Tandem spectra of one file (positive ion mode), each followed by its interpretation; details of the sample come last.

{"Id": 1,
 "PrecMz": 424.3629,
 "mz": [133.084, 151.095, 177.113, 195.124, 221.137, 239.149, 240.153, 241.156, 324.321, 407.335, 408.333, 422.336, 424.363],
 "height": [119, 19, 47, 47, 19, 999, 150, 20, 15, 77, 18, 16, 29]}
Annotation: Likely Laureth-5, CCCCCCCCCCCCOCCOCCOCCOCCOCCO or a close isomer (C22H46O6, [M+NH4]+). Eluted at 6.5 min.
Chance of each structure for C22H46O6 [M+NH4]+: Laureth-5, CCCCCCCCCCCCOCCOCCOCCOCCOCCO, p=42% | CCCCCCCCCCC(C)OCCOCCOCCOCCOCCO, p=19% | other, p=39%
Peak formulas, by exact mass: 239.149: C10H23O6+ (C12H27N lost) | 407.335: C22H47O6+ (NH3 lost) | 424.363: C22H50NO6+ (precursor)

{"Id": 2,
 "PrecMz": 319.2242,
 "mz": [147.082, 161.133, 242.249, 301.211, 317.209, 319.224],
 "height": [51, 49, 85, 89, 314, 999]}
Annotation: Ion formula probably C18H32NaO3+. Eluted at 6.3 min.

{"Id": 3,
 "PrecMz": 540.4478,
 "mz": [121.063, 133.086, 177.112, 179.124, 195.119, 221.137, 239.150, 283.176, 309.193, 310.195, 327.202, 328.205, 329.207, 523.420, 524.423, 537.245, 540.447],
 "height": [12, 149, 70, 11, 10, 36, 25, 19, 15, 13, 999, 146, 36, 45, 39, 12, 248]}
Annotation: Ion C28H62NO8+, likely [M+NH4]+ of C28H58O8; structure open. A better scan would help confirm this. Eluted at 7.7 min.
Chance of each structure for C28H58O8 [M+NH4]+: CCCCCCCCCCCCCCOCCOCCOCCOCCOCCOCCOCCO, p=19% | CCCCCCCCCCCCC(C)OCCOCCOCCOCCOCCOCCOCCO (in silico), p=4% | other, p=77%
Peak formulas, by exact mass: 327.202: C14H31O8+ | 523.420: C28H59O8+ (NH3 lost) | 540.447: C28H62NO8+ (precursor)

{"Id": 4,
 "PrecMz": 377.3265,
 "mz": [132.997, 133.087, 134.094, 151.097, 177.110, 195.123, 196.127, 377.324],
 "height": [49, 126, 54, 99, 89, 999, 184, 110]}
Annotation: Tentatively 2-[2-[2-(2-tridecoxyethoxy)ethoxy]ethoxy]ethanol, CCCCCCCCCCCCCOCCOCCOCCOCCO or a related isomer (C21H44O5, [M+H]+). Eluted at 7.2 min.
Chance of each structure for C21H44O5 [M+H]+: 2-[2-[2-(2-tridecoxyethoxy)ethoxy]ethoxy]ethanol, CCCCCCCCCCCCCOCCOCCOCCOCCO, p=57% | other, p=43%
Peak formulas, by exact mass: 151.097: C6H15O4+ | 195.123: C8H19O5+ (C13H26 lost) | 377.324: C21H45O5+ (precursor)

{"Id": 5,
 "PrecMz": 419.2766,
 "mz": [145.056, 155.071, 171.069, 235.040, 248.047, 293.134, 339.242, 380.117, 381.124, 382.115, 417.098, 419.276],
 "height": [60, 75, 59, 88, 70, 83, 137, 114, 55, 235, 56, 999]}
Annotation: Ion formula probably C23H40NaO5+. A better scan would help confirm this. Eluted at 6.3 min.

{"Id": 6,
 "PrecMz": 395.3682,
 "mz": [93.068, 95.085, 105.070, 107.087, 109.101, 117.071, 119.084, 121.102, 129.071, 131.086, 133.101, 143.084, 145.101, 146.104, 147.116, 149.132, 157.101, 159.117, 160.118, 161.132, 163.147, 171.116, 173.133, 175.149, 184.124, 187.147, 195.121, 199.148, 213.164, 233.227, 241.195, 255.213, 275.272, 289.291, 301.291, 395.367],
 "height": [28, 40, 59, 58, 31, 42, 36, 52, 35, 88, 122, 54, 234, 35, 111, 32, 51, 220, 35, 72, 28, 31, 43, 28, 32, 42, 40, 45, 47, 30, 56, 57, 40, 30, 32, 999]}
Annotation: Ion formula probably C29H47+. Eluted at 7.4 min.
Chance of each structure: Ikshusterol, CCC(CCC(C)C1CCC2C3C(O)C=C4CC(O)CCC4(C)C3CCC12C)C(C)C as [M+H-2H2O]+, p=19% | Stigmast-4-ene-3,6-diol, CCC(CCC(C)C1CCC2C3CC(O)C4=CC(O)CCC4(C)C3CCC12C)C(C)C as [M+H-2H2O]+, p=4% | CCC(CCC(C)C1CCC2C3C=CC4=CC=CCC4(C)C3CCC12C)C(C)C as [M+H]+, p=4% | other, p=73%
Peak formulas, by exact mass: 95.085: C7H11+ | 105.070: C8H9+ | 107.087: C8H11+ | 109.101: C8H13+ | 117.071: C9H9+ | 121.102: C9H13+ | 131.086: C10H11+ | 133.101: C10H13+ | 143.084: C11H11+ | 145.101: C11H13+ | 147.116: C11H15+ | 149.132: C11H17+ | 157.101: C12H13+ | 159.117: C12H15+ | 161.132: C12H17+ | 171.116: C13H15+ | 173.133: C13H17+ | 175.149: C13H19+ | 184.124: C14H16+• | 187.147: C14H19+ | 199.148: C15H19+ (C14H28 lost) | 213.164: C16H21+ (C13H26 lost) | 233.227: C17H29+ (C12H18 lost) | 241.195: C18H25+ (C11H22 lost) | 275.272: C20H35+ (C9H12 lost) | 395.367: C29H47+ (precursor)

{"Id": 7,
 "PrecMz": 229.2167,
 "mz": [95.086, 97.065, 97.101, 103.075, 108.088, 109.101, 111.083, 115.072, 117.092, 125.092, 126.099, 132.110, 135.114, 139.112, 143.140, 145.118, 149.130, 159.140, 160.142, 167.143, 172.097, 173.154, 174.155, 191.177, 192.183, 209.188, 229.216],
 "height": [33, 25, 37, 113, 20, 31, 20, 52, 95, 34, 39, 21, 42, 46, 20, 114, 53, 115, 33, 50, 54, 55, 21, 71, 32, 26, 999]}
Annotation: Ion formula C14H29O2+; adduct and structure open. A better scan would help confirm this. Eluted at 7.5 min.

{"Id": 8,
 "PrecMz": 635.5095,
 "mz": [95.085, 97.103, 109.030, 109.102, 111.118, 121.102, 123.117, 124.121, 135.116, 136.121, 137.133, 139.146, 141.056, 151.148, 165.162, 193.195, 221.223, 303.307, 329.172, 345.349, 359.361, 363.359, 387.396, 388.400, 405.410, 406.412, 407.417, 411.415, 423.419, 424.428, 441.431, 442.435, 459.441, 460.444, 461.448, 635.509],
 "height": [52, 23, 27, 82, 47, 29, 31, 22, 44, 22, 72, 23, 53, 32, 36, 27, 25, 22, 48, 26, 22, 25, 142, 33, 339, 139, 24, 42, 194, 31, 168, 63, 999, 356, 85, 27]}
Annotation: Ion C35H71O9+, likely [M+H]+ of C35H70O9; structure open. Eluted at 7.3 min.
Peak formulas, by exact mass: 95.085: C7H11+ | 109.102: C8H13+ | 111.118: C8H15+ | 135.116: C10H15+ | 137.133: C10H17+ | 423.419: C28H55O2+ | 441.431: C28H57O3+ (C7H14O6 lost) | 459.441: C28H59O4+ (C7H12O5 lost) | 635.509: C35H71O9+ (precursor)

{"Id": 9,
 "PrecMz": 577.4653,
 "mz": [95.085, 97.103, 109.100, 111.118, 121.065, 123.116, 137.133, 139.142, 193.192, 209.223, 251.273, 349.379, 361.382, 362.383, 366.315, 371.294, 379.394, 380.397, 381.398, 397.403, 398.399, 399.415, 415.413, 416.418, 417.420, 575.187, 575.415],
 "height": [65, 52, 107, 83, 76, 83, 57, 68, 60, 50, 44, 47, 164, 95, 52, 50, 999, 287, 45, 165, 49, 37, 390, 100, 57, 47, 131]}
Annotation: Tentatively CC(O)CCCCCCCCCCCCCCCCCCCCCC(O)CCOC1OC(CO)C(O)C(O)C1O or a related isomer (C32H64O8, [M+H]+). Eluted at 7.2 min.
Chance of each structure for C32H64O8 [M+H]+: CC(O)CCCCCCCCCCCCCCCCCCCCCC(O)CCOC1OC(CO)C(O)C(O)C1O, p=23% | other, p=77%
Peak formulas, by exact mass: 95.085: C7H11+ | 109.100: C8H13+ | 111.118: C8H15+ | 121.065: C8H9O+ | 123.116: C9H15+ | 137.133: C10H17+ | 251.273: C18H35+ | 379.394: C26H51O+ (C6H14O7 lost) | 397.403: C26H53O2+ (C6H12O6 lost) | 415.413: C26H55O3+ (C6H10O5 lost)

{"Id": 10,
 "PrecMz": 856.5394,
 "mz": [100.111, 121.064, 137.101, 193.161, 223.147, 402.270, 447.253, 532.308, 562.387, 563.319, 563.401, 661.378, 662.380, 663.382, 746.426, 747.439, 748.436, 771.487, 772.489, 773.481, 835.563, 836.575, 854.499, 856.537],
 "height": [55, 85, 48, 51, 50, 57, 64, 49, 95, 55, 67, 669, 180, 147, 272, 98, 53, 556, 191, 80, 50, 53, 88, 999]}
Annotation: Ion C44H75N5NaO10+, likely [M+Na]+ of C44H75N5O10; structure open. Eluted at 7.0 min.
Chance of each structure for C44H75N5O10 [M+Na]+: Aurilide B, CCC=C(C)C1OC(=O)C(C)N(C)C(=O)C(C(C)C)NC(=O)CN(C)C(=O)C(C(C)CC)N(C)C(=O)C(C(C)C)NC(=O)C(C(C)CC)OC(=O)C(C)=CCC(O)C1C, p=10% | Aurilide A, CCC=C(C)C1OC(=O)C(C)N(C)C(=O)C(C(C)C)NC(=O)CN(C)C(=O)C(CC(C)C)N(C)C(=O)C(C(C)C)NC(=O)C(C(C)CC)OC(=O)C(C)=CCC(O)C1C, p=4% | other, p=86%
Peak formulas, by exact mass: 100.111: C6H14N+ | 121.064: C8H9O+ | 746.426: C36H61N5NaO10+ (C8H14 lost) | 856.537: C44H75N5NaO10+ (precursor)

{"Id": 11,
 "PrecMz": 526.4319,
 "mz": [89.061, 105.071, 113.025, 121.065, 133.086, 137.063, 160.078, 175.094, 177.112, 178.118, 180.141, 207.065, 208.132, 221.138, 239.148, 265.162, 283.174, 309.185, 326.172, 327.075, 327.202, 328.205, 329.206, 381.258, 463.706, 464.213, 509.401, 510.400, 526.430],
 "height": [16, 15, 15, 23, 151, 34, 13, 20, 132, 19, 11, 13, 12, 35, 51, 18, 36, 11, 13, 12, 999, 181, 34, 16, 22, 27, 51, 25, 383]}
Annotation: Ion C27H60NO8+, likely [M+NH4]+ of C27H56O8; structure open. Eluted at 7.1 min.
Chance of each structure for C27H56O8 [M+NH4]+: CCCCCCCCCCCC(C)OCCOCCOCCOCCOCCOCCOCCO (in silico), p=7% | CCCCC(CCCC)(CCCC)OCCOCCOCCOCCOCCOCCOCCO, p=3% | CCCCCCC(CCCCCC)OCCOCCOCCOCCOCCOCCOCCO (in silico), p=3% | CCCCCCCCCCC(CC)OCCOCCOCCOCCOCCOCCOCCO (in silico), p=3% | other, p=84%
Peak formulas, by exact mass: 239.148: C10H23O6+ | 327.202: C14H31O8+ (C13H29N lost) | 526.430: C27H60NO8+ (precursor)

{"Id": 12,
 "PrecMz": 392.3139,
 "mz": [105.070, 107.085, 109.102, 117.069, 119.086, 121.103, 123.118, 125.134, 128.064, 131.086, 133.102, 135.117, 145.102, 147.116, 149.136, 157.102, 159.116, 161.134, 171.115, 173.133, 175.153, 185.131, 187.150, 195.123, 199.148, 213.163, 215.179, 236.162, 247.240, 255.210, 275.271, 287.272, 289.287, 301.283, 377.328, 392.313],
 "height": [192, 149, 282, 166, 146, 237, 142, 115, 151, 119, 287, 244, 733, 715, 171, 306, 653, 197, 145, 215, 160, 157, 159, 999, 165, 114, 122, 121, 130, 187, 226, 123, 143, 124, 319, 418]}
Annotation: Ion formula probably C24H42NO3+. A better scan would help confirm this. Eluted at 7.4 min.
Peak formulas, by exact mass: 105.070: C8H9+ | 107.085: C8H11+ | 109.102: C8H13+ | 117.069: C9H9+ | 119.086: C9H11+ | 131.086: C10H11+ | 133.102: C10H13+ | 135.117: C10H15+ | 145.102: C11H13+ | 147.116: C11H15+ | 157.102: C12H13+ | 159.116: C12H15+ | 173.133: C13H17+ | 185.131: C14H17+ | 199.148: C15H19+ (C9H23NO3 lost) | 213.163: C16H21+ (C8H21NO3 lost) | 215.179: C16H23+ (C8H19NO3 lost) | 275.271: C20H35+ (C4H7NO3 lost) | 287.272: C21H35+ (C3H7NO3 lost) | 289.287: C21H37+ (C3H5NO3 lost) | 392.313: C24H42NO3+ (precursor)

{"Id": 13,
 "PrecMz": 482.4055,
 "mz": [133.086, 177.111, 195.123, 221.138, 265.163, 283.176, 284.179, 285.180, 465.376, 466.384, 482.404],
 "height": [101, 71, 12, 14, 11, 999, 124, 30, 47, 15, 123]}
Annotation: Ion C25H56NO7+, likely [M+NH4]+ of C25H52O7; structure open. Eluted at 7.1 min.
Chance of each structure for C25H52O7 [M+NH4]+: CCCCCCCCCCCCCOCCOCCOCCOCCOCCOCCO, p=24% | CCCCCCCCCCCC(C)OCCOCCOCCOCCOCCOCCO (in silico), p=8% | other, p=68%
Peak formulas, by exact mass: 283.176: C12H27O7+ (C13H29N lost) | 465.376: C25H53O7+ (NH3 lost) | 482.404: C25H56NO7+ (precursor)

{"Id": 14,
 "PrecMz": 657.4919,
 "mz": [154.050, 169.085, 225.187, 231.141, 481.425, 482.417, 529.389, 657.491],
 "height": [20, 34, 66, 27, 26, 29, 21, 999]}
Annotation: Ion formula C35H70NaO9+; adduct and structure open. Another ion of the same compound would help confirm this. Eluted at 7.3 min.

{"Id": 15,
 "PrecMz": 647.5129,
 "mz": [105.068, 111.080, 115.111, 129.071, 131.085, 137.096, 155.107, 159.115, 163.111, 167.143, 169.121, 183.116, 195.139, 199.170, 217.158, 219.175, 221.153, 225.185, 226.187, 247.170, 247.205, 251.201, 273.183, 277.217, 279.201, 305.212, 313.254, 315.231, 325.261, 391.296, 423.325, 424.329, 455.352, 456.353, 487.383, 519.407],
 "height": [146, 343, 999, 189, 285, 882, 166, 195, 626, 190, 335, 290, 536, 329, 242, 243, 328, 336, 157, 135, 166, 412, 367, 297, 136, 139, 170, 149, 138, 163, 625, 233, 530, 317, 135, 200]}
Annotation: Ion formula probably C35H72N2O6P+. Eluted at 7.6 min.
Peak formulas, by exact mass: 111.080: C7H11O+ | 115.111: C7H15O+ | 131.085: C10H11+ | 137.096: C9H13O+ | 155.107: C9H15O2+ | 163.111: C11H15O+ | 167.143: C11H19O+ | 195.139: C12H19O2+ | 199.170: C12H23O2+ | 217.158: C15H21O+ | 219.175: C15H23O+ | 221.153: C14H21O2+ | 225.185: C14H25O2+ | 247.170: C16H23O2+ | 247.205: C17H27O+ | 251.201: C16H27O2+ | 273.183: C18H25O2+ | 277.217: C18H29O2+ | 313.254: C22H33O+ | 315.231: C21H31O2+ | 325.261: C15H38N2O3P+ | 391.296: C21H44O4P+ | 423.325: C22H48O5P+

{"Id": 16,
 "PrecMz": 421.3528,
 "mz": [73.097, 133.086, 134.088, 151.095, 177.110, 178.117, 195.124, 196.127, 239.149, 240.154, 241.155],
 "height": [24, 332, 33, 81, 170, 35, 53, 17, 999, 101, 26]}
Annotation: Ion C23H49O6+, likely [M+H]+ of C23H48O6; structure open. Likely class: Organooxygen compounds. A better scan would help confirm this. Eluted at 7.1 min.
Chance of each structure for C23H48O6 [M+H]+: CCCCCCCCCCCC(C)OCCOCCOCCOCCOCCO (in silico), p=9% | 2-[2-[2-[2-(2-tridecoxyethoxy)ethoxy]ethoxy]ethoxy]ethanol, CCCCCCCCCCCCCOCCOCCOCCOCCOCCO, p=7% | CCCCCCCCCC(CCC)OCCOCCOCCOCCOCCO, p=6% | other, p=78%
Peak formulas, by exact mass: 239.149: C10H23O6+ (C13H26 lost)

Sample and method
Organism: Cyanobacteria
Instrument: maXis
Title: Cyanobacteria Plate 32 33 34
